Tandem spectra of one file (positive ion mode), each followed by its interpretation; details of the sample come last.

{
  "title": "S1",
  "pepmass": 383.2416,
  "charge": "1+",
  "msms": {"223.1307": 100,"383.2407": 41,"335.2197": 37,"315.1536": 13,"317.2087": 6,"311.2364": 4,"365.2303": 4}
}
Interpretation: Tentative composition C19H36NaO6+. A better scan would help confirm this. (p = 0.71). tR 470 s.
Fragment ions: 223.1307 C11H20NaO3+ (C8H16O3 lost) | 335.2197 C18H32NaO4+ (CH4O2 lost) | 365.2303 C19H34NaO5+ (H2O lost) | 383.2407 C19H36NaO6+ (precursor)

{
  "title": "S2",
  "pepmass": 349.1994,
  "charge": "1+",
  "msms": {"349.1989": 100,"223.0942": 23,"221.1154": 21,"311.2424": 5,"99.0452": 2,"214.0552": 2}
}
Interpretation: Tentative composition C18H30NaO5+. (p = 0.88). tR 459 s.
Fragment ions: 99.0452 C5H7O2+ | 221.1154 C11H18NaO3+ (C7H12O2 lost) | 223.0942 C10H16NaO4+ (C8H14O lost) | 349.1989 C18H30NaO5+ (precursor)

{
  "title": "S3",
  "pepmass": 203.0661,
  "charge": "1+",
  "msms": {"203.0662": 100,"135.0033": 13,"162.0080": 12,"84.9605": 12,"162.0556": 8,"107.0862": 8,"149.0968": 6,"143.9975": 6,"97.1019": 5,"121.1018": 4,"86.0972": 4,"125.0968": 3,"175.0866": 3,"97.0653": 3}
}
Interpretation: Precursor loses C5H8 to 135.0033. No confident formula. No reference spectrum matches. tR 213 s.

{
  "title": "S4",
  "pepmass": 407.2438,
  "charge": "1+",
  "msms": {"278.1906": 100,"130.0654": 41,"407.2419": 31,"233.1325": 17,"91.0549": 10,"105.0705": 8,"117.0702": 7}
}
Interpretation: Low-mass fragments fit 130.0654 C9H8N+, 117.0702 C9H9+, 105.0705 C8H9+, 91.0549 C7H7+. No confident formula. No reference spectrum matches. tR 471 s.

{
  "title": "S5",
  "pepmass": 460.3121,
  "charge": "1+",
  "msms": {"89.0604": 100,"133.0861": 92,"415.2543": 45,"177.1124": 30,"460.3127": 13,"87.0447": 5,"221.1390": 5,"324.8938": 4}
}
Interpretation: Tentatively PEG-10EO, CCOCCOCCOCCOCCOCCOCCOCCOCCOCCO (C20H42O10, [M+NH4]+). Likely class: Organooxygen compounds. (p = 0.54). tR 213 s.
Possible structures for C20H42O10 [M+NH4]+ (probability): PEG-10EO, CCOCCOCCOCCOCCOCCOCCOCCOCCOCCO 54% | something else 46%
Fragment ions: 87.0447 C4H7O2+ | 89.0604 C4H9O2+ | 133.0861 C6H13O3+ | 177.1124 C8H17O4+ | 221.1390 C10H21O5+ | 415.2543 C18H39O10+ (C2H7N lost) | 460.3127 C20H46NO10+ (precursor)

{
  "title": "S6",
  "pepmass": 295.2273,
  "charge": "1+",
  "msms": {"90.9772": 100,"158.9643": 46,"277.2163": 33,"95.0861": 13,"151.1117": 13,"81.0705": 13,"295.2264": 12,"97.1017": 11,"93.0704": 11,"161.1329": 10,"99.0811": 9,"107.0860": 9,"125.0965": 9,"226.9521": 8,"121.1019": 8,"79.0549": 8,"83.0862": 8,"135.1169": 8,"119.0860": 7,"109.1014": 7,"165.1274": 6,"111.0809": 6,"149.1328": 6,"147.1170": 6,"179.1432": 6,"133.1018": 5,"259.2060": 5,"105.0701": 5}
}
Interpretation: Likely formula C18H30O3 ([M+H]+, ion C18H31O3+). Much of the strong signal is not assigned to this ion. tR 385 s.

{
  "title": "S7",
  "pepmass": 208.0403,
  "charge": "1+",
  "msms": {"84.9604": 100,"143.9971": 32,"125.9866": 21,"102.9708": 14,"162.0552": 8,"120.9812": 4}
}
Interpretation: Likely calcium adduct ion: CaC7H10N3O2+. (p = 0.80). tR 335 s.

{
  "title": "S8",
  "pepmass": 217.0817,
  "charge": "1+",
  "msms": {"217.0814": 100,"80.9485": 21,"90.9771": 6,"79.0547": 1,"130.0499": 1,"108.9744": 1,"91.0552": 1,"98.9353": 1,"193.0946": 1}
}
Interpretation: Low-mass fragments fit 130.0499 C5H8NO3+, 79.0547 C6H7+. No confident formula. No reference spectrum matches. tR 265 s.

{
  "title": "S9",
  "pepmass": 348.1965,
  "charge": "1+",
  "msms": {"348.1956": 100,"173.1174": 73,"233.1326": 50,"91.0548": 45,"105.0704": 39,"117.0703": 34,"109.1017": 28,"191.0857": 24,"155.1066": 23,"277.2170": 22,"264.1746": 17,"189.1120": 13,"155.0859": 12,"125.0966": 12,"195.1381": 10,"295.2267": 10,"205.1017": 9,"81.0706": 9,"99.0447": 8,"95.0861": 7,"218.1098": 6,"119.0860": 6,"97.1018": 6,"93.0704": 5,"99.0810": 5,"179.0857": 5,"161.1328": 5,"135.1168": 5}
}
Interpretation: Likely formula C23H25NO2 ([M+H]+, ion C23H26NO2+). Likely class: Dibenzocycloheptenes. (p = 0.78). tR 390 s.
Possible structures for C23H25NO2 [M+H]+ (probability): O=C(O)C1CCCN1CCC=C1c2ccccc2CCc2ccccc21 27% | something else 73%
Fragment ions: 81.0706 C6H9+ | 91.0548 C7H7+ | 93.0704 C7H9+ | 95.0861 C7H11+ | 97.1018 C7H13+ | 99.0447 C5H7O2+ | 99.0810 C6H11O+ | 105.0704 C8H9+ | 109.1017 C8H13+ | 117.0703 C9H9+ | 119.0860 C9H11+ | 125.0966 C8H13O+ | 135.1168 C10H15+ | 155.0859 C12H11+ (C11H15NO2 lost) | 155.1066 C9H15O2+ (C14H11N lost) | 161.1328 C12H17+ (C11H9NO2 lost) | 179.0857 C14H11+ (C9H15NO2 lost) | 191.0857 C15H11+ (C8H15NO2 lost) | 195.1381 C12H19O2+ (C11H7N lost) | 205.1017 C16H13+ (C7H13NO2 lost) | 233.1326 C18H17+ (C5H9NO2 lost) | 264.1746 C19H22N+ (C4H4O2 lost) | 348.1956 C23H26NO2+ (precursor)

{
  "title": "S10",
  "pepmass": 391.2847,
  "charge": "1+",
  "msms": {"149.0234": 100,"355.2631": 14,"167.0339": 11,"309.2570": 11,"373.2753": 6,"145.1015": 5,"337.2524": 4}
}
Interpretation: Tentatively Apocholic acid, CC(CCC(=O)O)C1CCC2=C3CCC4CC(O)CCC4(C)C3CC(O)C21C (C24H38O4, [M+H]+). Likely class: Steroids and steroid derivatives. (p = 0.52). tR 241 s.
Possible structures for C24H38O4 [M+H]+ (probability): Apocholic acid, CC(CCC(=O)O)C1CCC2=C3CCC4CC(O)CCC4(C)C3CC(O)C21C 52% | 3a,7k-chenodeoxy-cholic-acid, CC(CCC(=O)O)C1CCC2C3C(=O)CC4CC(O)CCC4(C)C3CCC12C 7% | 7beta-Hydroxy-12-oxo-5beta-cholan-24-oic Acid, CC(CCC(=O)O)C1CCC2C3C(O)CC4CCCCC4(C)C3CC(=O)C12C 6% | something else 35%
Fragment ions: 145.1015 C11H13+ | 149.0234 C8H5O3+ | 167.0339 C8H7O4+ | 355.2631 C24H35O2+ (2 H2O lost) | 373.2753 C24H37O3+ (H2O lost)

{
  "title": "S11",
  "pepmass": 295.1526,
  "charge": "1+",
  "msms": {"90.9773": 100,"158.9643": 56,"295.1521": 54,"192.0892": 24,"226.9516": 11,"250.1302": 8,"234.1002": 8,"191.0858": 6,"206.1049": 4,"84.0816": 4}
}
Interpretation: Tentative composition C14H24NaO5+. Another ion of the same compound would help confirm this. Much of the strong signal is not assigned to this ion. tR 323 s.

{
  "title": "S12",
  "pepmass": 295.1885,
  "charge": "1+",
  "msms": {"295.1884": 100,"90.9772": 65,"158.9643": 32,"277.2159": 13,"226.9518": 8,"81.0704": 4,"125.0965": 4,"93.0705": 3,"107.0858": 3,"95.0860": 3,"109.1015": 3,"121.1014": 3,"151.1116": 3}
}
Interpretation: Tentative composition C15H28NaO4+. tR 414 s.

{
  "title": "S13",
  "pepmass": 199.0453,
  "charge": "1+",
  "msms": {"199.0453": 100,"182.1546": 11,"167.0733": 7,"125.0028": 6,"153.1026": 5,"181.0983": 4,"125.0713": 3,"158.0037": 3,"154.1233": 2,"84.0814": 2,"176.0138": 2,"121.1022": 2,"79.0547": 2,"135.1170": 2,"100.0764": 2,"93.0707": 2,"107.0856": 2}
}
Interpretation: No confident formula. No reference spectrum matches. tR 291 s.

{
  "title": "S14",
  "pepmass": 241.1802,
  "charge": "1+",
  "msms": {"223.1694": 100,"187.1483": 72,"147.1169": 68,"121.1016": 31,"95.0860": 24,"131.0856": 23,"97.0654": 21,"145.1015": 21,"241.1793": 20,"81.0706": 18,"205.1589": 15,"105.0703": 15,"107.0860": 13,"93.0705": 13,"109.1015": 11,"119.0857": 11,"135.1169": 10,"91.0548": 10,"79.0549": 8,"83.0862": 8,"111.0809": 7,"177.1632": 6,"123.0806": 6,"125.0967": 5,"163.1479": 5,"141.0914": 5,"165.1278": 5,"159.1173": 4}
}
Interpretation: A weak lead: FA 14:2;O, C14H24O3, [M+H]+. (p = 0.51). tR 450 s.
Fragment ions: 79.0549 C6H7+ (C8H18O3 lost) | 81.0706 C6H9+ (C8H16O3 lost) | 83.0862 C6H11+ (C8H14O3 lost) | 91.0548 C7H7+ (C7H18O3 lost) | 93.0705 C7H9+ (C7H16O3 lost) | 95.0860 C7H11+ (C7H14O3 lost) | 97.0654 C6H9O+ (C8H16O2 lost) | 105.0703 C8H9+ (C6H16O3 lost) | 107.0860 C8H11+ (C6H14O3 lost) | 109.1015 C8H13+ (C6H12O3 lost) | 111.0809 C7H11O+ (C7H14O2 lost) | 119.0857 C9H11+ (C5H14O3 lost) | 121.1016 C9H13+ (C5H12O3 lost) | 123.0806 C8H11O+ (C6H14O2 lost) | 125.0967 C8H13O+ (C6H12O2 lost) | 131.0856 C10H11+ (C4H14O3 lost) | 135.1169 C10H15+ (C4H10O3 lost) | 141.0914 C8H13O2+ (C6H12O lost) | 145.1015 C11H13+ (C3H12O3 lost) | 147.1169 C11H15+ (C3H10O3 lost) | 159.1173 C12H15+ (C2H10O3 lost) | 163.1479 C12H19+ (C2H6O3 lost) | 165.1278 C11H17O+ (C3H8O2 lost) | 187.1483 C14H19+ (3 H2O lost) | 205.1589 C14H21O+ (2 H2O lost) | 223.1694 C14H23O2+ (H2O lost) | 241.1793 C14H25O3+ (precursor)

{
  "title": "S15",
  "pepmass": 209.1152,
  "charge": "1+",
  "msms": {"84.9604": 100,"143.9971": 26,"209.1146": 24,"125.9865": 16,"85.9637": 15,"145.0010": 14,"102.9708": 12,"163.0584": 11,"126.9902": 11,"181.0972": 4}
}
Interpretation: The ion is C10H18NaO3+. Another ion of the same compound would help confirm this. Much of the strong signal is not assigned to this ion. tR 316 s.

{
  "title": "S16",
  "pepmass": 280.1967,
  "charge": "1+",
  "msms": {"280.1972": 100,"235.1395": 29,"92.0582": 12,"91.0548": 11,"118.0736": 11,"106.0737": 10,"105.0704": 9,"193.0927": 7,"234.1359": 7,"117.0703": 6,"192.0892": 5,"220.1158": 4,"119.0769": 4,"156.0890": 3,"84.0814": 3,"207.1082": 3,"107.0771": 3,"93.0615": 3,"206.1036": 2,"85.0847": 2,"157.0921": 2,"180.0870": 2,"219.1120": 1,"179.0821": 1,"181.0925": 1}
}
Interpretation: Precursor loses C2H7N to 235.1395. No confident formula. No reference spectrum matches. tR 381 s.

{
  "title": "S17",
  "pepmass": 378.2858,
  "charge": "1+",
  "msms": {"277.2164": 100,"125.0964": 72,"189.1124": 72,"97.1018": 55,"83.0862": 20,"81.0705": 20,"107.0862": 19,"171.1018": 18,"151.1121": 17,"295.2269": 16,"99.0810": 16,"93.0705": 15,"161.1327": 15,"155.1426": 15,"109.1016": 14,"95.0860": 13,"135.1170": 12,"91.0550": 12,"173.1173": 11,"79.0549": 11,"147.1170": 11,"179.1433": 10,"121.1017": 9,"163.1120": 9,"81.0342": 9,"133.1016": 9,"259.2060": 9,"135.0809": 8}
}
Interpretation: Likely formula C19H36O6 ([M+NH4]+, ion C19H40NO6+). (p = 0.86). tR 461 s.
Fragment ions: 79.0549 C6H7+ | 81.0342 C5H5O+ | 81.0705 C6H9+ | 83.0862 C6H11+ | 91.0550 C7H7+ | 93.0705 C7H9+ | 95.0860 C7H11+ | 97.1018 C7H13+ | 99.0810 C6H11O+ | 107.0862 C8H11+ | 109.1016 C8H13+ | 121.1017 C9H13+ | 125.0964 C8H13O+ | 133.1016 C10H13+ | 135.0809 C9H11O+ | 135.1170 C10H15+ | 147.1170 C11H15+ | 151.1121 C10H15O+ | 161.1327 C12H17+ | 163.1120 C11H15O+ | 171.1018 C9H15O3+ | 173.1173 C9H17O3+ | 179.1433 C12H19O+ (C7H21NO5 lost) | 189.1124 C9H17O4+ (C10H23NO2 lost) | 259.2060 C18H27O+ (CH13NO5 lost) | 277.2164 C18H29O2+ (CH11NO4 lost) | 295.2269 C18H31O3+ (CH9NO3 lost)

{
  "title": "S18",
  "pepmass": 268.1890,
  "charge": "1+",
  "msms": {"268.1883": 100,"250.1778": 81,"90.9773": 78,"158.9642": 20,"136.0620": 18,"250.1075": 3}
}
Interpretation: Precursor loses H2O to 250.1778. Low-mass fragments fit 136.0620 C5H6N5+. No confident formula. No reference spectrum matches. tR 411 s.

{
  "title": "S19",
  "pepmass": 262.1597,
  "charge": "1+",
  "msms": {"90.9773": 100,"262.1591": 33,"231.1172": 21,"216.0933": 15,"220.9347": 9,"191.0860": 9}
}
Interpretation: The ion is C19H20N+. Much of the strong signal is not assigned to this ion. tR 272 s.

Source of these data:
Organism or sample type: Mus musculus
Instrument: Q Exactive
Preparation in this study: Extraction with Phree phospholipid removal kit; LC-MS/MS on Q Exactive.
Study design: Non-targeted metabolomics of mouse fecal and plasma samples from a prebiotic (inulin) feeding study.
Material: plasma
Extract: Phree phospholipid removal kit
Treatment: inulin prebiotic
Project: Plasma and Fecal Samples
Keywords: metabolomics, plasma
Repository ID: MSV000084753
